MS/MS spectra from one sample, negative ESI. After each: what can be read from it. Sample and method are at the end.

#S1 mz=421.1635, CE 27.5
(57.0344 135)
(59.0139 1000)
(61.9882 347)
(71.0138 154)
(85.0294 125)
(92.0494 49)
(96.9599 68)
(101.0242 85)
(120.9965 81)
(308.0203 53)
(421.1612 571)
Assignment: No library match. No formula scored well. Fragments with one fitting formula: 101.0242 C4H5O3-, 85.0294 C4H5O2-, 71.0138 C3H3O2-, 59.0139 C2H3O2-, 57.0344 C3H5O-.

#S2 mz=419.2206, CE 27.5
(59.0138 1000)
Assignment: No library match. Candidate ion formulas, none certain: C20H36O7P- (score 0.76, explains 84%). The first would be C20H37O7P as [M-H]-. Fragments with one fitting formula: 59.0138 C2H3O2-.

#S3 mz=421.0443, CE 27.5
(79.9573 33)
(80.9652 31)
(96.9601 1000) HO4S-
(135.0452 132) C8H7O2-
(138.9707 88) C2H3O5S-
(179.0349 124) C9H7O4-
(241.0022 518) C6H9O8S-
(421.0443 507) precursor
Assignment: Tentative composition C15H17O12S-.

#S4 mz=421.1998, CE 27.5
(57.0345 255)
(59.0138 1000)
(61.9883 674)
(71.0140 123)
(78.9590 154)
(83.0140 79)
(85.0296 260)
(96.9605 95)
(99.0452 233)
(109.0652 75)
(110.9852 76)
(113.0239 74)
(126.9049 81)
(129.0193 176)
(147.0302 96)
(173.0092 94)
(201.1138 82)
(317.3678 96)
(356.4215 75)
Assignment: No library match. No formula scored well. Fragments with one fitting formula: 147.0302 C5H7O5-, 99.0452 C5H7O2-, 85.0296 C4H5O2-, 83.0140 C4H3O2-, 71.0140 C3H3O2-, 59.0138 C2H3O2-, 57.0345 C3H5O-.

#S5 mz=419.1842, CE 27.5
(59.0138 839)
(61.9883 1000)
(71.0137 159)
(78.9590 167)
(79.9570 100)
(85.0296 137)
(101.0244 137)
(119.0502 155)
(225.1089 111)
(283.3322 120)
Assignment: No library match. No formula scored well. Fragments with one fitting formula: 119.0502 C8H7O-, 101.0244 C4H5O3-, 85.0296 C4H5O2-, 71.0137 C3H3O2-, 59.0138 C2H3O2-.

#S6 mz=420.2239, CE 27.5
(59.0138 87) C2H3O2-
(61.9883 1000)
(79.9573 32)
(80.9651 39)
(96.9600 66)
Assignment: Tentative composition C19H34NO9-.

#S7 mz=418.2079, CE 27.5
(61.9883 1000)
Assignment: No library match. Candidate ion formulas, none certain: C19H32NO9- (score 0.86, explains 92%).

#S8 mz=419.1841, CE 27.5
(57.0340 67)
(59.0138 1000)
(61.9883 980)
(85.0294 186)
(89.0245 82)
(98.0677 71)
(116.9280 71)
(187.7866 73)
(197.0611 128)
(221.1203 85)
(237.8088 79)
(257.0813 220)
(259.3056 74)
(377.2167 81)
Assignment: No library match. No formula scored well. Fragments with one fitting formula: 89.0245 C3H5O3-, 85.0294 C4H5O2-, 59.0138 C2H3O2-.

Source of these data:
Source given for the study: Begonia cucullata
Instrument: Q Exactive
Title: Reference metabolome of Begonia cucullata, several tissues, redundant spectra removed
